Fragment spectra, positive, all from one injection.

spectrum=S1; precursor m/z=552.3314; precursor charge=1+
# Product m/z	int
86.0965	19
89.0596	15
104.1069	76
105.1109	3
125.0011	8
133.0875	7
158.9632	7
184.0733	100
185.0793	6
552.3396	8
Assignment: A weak lead: LPC 18:2;O2, C26H50NO9P, [M+H]+. tR 3.8 min.
Fragment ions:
86.0965 C5H12N+
89.0596 C4H9O2+
104.1069 C5H14NO+
184.0733 C5H15NO4P+

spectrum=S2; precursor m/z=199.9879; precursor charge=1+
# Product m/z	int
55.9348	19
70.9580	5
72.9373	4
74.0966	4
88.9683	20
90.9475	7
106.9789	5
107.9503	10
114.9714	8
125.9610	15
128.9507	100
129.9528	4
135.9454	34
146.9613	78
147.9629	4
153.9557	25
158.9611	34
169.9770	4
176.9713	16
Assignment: Likely inorganic or metal-containing ion. tR 3.8 min.

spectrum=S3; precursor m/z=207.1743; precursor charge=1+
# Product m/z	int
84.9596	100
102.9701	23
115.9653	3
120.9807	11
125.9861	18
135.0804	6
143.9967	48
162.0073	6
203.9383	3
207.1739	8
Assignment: Tentative composition C14H23O+. A better scan would help confirm this. Some main peaks are unassigned, so the spectrum may be mixed. tR 3.9 min.

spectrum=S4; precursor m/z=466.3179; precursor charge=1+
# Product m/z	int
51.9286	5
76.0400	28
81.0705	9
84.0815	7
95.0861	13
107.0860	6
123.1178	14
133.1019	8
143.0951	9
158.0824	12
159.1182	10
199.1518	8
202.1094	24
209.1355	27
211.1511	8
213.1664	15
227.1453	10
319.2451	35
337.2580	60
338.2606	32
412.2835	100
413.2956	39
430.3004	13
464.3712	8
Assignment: Likely glycocholic acid, CC(CCC(=O)NCC(=O)O)C1CCC2C3C(O)CC4CC(O)CCC4(C)C3CC(O)C12C (C26H43NO6, [M+H]+). A better scan would help confirm this. tR 3.9 min.
Structure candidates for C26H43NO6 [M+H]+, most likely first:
glycocholic acid, CC(CCC(=O)NCC(=O)O)C1CCC2C3C(O)CC4CC(O)CCC4(C)C3CC(O)C12C, p=83%
none of these, p=17%
Fragment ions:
76.0400 C2H6NO2+
81.0705 C6H9+
84.0815 C5H10N+
95.0861 C7H11+
107.0860 C8H11+
123.1178 C9H15+
133.1019 C10H13+
337.2580 C17H37O6+
338.2606 C24H34O+•
412.2835 C26H38NO3+ (loss of 3 H2O)

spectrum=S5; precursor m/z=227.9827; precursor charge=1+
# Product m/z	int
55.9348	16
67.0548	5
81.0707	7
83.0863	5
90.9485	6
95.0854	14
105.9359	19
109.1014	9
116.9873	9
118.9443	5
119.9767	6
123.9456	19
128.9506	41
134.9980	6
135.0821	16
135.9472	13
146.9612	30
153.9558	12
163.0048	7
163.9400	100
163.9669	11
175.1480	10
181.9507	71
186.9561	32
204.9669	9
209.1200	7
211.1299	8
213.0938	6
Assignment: Likely inorganic or metal-containing ion. tR 3.9 min.

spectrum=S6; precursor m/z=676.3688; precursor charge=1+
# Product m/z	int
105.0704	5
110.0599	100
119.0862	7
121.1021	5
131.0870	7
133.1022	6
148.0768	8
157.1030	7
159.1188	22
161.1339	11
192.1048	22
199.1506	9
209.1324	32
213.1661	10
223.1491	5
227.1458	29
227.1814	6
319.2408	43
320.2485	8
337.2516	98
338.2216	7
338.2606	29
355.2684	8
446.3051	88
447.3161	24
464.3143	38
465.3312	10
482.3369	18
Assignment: Tentative composition C36H54NO11+. tR 3.9 min.
Fragment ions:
105.0704 C8H9+
110.0599 C6H8NO+
119.0862 C9H11+
121.1021 C9H13+
209.1324 C16H17+
223.1491 C17H19+
319.2408 C24H31+
337.2516 C24H33O+
338.2606 C24H34O+•
446.3051 C30H40NO2+
464.3143 C30H42NO3+
482.3369 C31H46O4+•

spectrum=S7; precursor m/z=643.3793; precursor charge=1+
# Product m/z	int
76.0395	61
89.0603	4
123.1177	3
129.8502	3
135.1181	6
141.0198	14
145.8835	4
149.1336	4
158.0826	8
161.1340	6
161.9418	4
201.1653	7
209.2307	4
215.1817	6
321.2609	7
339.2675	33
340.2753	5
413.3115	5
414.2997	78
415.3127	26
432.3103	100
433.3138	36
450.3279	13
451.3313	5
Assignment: [M+NH4]+ of C32H51NO11; a weak lead is Glycochenodeoxycholic acid 3-glucuronide, CC(CCC(=O)NCC(=O)O)C1CCC2C3C(O)CC4CC(OC5OC(C(=O)O)C(O)C(O)C5O)CCC4(C)C3CCC12C or something close to it. Likely class: Steroids and steroid derivatives. tR 3.9 min.
Structure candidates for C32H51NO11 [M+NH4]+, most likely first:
Glycochenodeoxycholic acid 3-glucuronide, CC(CCC(=O)NCC(=O)O)C1CCC2C3C(O)CC4CC(OC5OC(C(=O)O)C(O)C(O)C5O)CCC4(C)C3CCC12C, p=33%
none of these, p=67%
Fragment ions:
76.0395 C2H6NO2+
89.0603 C4H9O2+
339.2675 C24H35O+
414.2997 C26H40NO3+
415.3127 C29H39N2+
432.3103 C26H42NO4+

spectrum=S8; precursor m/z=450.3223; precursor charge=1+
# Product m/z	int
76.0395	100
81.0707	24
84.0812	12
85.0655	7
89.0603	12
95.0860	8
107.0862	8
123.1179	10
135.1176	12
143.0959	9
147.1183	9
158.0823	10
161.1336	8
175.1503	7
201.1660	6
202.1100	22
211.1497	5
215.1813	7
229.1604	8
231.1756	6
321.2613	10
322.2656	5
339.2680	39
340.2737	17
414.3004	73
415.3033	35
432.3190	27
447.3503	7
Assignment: Likely Glycoursodeoxycholic acid, CC(CCC(=O)NCC(=O)O)C1CCC2C3C(O)CC4CC(O)CCC4(C)C3CCC12C or a close isomer (C26H43NO5, [M+H]+). Likely class: Steroids and steroid derivatives. tR 3.9 min.
Fragment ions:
76.0395 C2H6NO2+
81.0707 C6H9+
84.0812 C5H10N+
85.0655 C5H9O+
95.0860 C7H11+
107.0862 C8H11+
135.1176 C10H15+
231.1756 C16H23O+
321.2613 C17H37O5+
339.2680 C24H35O+
414.3004 C26H40NO3+ (loss of 2 H2O)

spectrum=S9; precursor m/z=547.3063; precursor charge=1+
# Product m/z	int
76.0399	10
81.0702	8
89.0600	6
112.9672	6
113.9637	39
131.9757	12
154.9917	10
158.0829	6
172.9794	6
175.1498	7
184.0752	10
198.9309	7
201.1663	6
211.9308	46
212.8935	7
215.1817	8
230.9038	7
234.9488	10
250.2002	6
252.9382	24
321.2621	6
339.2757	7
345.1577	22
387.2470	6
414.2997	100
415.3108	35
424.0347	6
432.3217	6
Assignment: Ion C26H47N2O8S+, likely [M+NH4]+ of C26H43NO8S; structure open. A better scan would help confirm this. tR 3.9 min.
Structure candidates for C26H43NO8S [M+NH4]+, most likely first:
CC(CCC(=O)NCC(=O)O)C1CCC2C3C(O)CC4CC(OS(=O)(=O)O)CCC4(C)C3CCC12C, p=19%
glycochenodeoxycholic acid 7-sulfate, CC(CCC(=O)NCC(=O)O)C1CCC2C3C(OS(=O)(=O)O)CC4CC(O)CCC4(C)C3CCC12C, p=9%
glycodeoxycholic acid 3-sulfate, CC(CCC(=O)NCC(=O)O)C1CCC2C3CCC4CC(OS(=O)(=O)O)CCC4(C)C3CC(O)C12C, p=4%
none of these, p=68%
Fragment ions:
76.0399 C2H6NO2+
81.0702 C6H9+
89.0600 C4H9O2+
113.9637 C3NO2S+
131.9757 C3H2NO3S+
154.9917 C5H3N2O2S+
184.0752 C12H10NO+
201.1663 C12H25S+
215.1817 C13H27S+
250.2002 C12H28NO4+
345.1577 C13H29O8S+

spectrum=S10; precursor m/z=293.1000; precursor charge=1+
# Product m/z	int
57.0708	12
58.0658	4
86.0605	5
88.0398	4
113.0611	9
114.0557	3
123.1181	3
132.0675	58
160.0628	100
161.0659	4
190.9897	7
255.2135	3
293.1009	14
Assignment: Likely EDTA, O=C(O)CN(CCN(CC(=O)O)CC(=O)O)CC(=O)O (C10H16N2O8, [M+H]+). Likely class: Carboxylic acids and derivatives. tR 3.9 min.
Structure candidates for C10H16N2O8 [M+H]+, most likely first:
EDTA, O=C(O)CN(CCN(CC(=O)O)CC(=O)O)CC(=O)O, p=72%
none of these, p=28%
Fragment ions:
57.0708 C4H9+
86.0605 C4H8NO+
132.0675 C8H8N2+•
160.0628 C9H8N2O+•
293.1009 precursor

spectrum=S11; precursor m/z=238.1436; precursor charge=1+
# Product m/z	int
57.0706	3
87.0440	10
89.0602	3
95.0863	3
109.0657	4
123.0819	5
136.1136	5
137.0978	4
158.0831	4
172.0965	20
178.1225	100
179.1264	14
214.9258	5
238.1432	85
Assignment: Ion C13H20NO3+, likely [M+H]+ of C13H19NO3; structure open. tR 3.9 min.
Structure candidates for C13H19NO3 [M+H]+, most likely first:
CC(=O)OCCN1C2C=CC1C(C)C(=O)C2C, p=11%
none of these, p=89%
Fragment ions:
87.0440 C4H7O2+
109.0657 C7H9O+
172.0965 C8H14NO3+ (loss of C5H6)
178.1225 C11H16NO+ (loss of C2H4O2)
238.1432 precursor

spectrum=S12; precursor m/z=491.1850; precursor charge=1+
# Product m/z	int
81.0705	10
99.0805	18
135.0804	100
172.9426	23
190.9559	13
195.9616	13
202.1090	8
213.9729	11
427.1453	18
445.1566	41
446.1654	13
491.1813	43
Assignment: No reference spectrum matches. No formula scored well. Precursor loses CH3NO to 446.1654. Fragments with one fitting formula: 81.0705 C6H9+. tR 4.0 min.

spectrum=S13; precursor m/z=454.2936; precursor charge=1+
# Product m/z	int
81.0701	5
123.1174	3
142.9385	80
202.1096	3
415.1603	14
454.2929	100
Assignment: Tentative composition C26H41NNaO4+. This ion alone may not settle the call. tR 4.0 min.

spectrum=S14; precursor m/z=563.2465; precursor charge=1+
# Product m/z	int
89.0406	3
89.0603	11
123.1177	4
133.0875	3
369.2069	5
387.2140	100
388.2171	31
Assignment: Tentative composition C27H40NaO11+. A better scan would help confirm this. tR 4.0 min.
Fragment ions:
89.0603 C4H9O2+
123.1177 C9H15+
369.2069 C23H29O4+
387.2140 C21H32NaO5+

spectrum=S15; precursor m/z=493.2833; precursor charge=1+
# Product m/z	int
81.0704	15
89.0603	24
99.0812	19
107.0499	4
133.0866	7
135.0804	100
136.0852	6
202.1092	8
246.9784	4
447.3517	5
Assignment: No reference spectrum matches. No formula scored well. Fragments with one fitting formula: 133.0866 C6H13O3+, 99.0812 C6H11O+, 89.0603 C4H9O2+, 81.0704 C6H9+. Often a marker: 89.0603 (polyethylene glycol unit); isomers are possible. tR 4.0 min.

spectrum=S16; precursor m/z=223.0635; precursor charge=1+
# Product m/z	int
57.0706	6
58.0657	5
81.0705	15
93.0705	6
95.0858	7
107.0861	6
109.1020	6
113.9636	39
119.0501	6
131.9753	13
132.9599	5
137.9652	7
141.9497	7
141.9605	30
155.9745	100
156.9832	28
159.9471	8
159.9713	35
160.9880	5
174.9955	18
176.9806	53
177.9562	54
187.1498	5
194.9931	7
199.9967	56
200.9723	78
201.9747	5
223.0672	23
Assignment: Likely inorganic or metal-containing ion. A better scan would help confirm this. tR 4.0 min.

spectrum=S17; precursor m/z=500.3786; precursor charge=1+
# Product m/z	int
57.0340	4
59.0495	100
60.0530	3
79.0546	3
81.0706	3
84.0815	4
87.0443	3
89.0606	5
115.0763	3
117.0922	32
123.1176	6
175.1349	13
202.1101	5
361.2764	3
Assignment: Tentatively PPG (8), CC(O)COC(C)COC(C)COC(C)COC(C)COC(C)COC(C)COC(C)CO (C24H50O9, [M+NH4]+). Likely class: Organooxygen compounds. tR 4.0 min.
Structure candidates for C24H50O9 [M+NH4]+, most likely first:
PPG (8), CC(O)COC(C)COC(C)COC(C)COC(C)COC(C)COC(C)COC(C)CO, p=70%
CC(O)COC(C)COC(C)COC(C)COCC(C)OCC(C)OCC(C)OCC(C)O, p=6%
none of these, p=24%
Fragment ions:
57.0340 C3H5O+
59.0495 C3H7O+
89.0606 C4H9O2+
123.1176 C9H15+
175.1349 C12H17N+•

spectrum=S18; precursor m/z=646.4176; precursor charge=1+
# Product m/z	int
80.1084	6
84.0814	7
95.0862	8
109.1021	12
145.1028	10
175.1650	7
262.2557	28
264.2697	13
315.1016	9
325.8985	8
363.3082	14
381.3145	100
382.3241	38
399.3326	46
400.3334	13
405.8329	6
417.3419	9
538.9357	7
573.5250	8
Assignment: Tentative composition C33H60NO11+. tR 4.0 min.

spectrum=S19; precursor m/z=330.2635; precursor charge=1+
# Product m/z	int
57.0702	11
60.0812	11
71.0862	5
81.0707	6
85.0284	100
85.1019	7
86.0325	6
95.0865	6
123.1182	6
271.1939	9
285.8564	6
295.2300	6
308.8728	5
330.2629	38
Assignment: Ion C18H36NO4+, likely [M+H]+ of C18H35NO4; structure open. Likely class: Fatty Acyls. tR 4.0 min.
Fragment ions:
57.0702 C4H9+
60.0812 C3H10N+
71.0862 C5H11+
81.0707 C6H9+
85.0284 C4H5O2+
85.1019 C6H13+
95.0865 C7H11+
330.2629 precursor

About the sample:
Species: Homo sapiens
MS platform: Q Exactive
Preparation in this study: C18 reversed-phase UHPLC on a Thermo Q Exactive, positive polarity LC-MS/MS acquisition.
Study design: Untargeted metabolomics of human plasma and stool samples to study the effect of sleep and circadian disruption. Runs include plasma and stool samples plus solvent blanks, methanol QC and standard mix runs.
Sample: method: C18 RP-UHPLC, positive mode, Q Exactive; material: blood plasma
Title: ONR HumanStudy
Accession: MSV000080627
